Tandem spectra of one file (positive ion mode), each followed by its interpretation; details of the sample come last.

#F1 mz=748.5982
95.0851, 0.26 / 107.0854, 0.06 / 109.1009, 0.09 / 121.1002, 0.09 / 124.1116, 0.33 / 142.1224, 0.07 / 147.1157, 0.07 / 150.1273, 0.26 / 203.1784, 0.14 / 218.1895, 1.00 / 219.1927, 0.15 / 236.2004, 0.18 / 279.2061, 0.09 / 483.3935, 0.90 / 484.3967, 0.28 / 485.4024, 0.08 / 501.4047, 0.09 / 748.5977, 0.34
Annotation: Small ions: 150.1273 C10H16N+, 124.1116 C8H14N+, 109.1009 C8H13+, 107.0854 C8H11+. Elutes at 1195 s.

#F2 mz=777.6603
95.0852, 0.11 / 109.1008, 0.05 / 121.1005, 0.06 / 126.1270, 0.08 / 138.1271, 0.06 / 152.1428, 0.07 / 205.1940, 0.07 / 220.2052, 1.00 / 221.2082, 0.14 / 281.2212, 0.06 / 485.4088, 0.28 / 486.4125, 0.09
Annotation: Small ions: 126.1270 C8H16N+, 95.0852 C7H11+. Elutes at 1283 s.

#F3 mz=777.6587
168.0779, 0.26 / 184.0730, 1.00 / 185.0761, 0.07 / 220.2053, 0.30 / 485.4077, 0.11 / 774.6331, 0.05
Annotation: A weak lead: PC O-36:0, C44H90NO7P, [M+H]+. What was isolated is the M+1 isotope of that ion. Elutes at 1491 s.

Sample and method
Species: Dictyonella (sponge)
Run details: material: frozen sponge tissue; extract: dichloromethane-methanol (1:1); setting: Solomon Islands; method: C18 reversed phase, positive ESI, Bruker ImpactII Qq-TOF
Dataset: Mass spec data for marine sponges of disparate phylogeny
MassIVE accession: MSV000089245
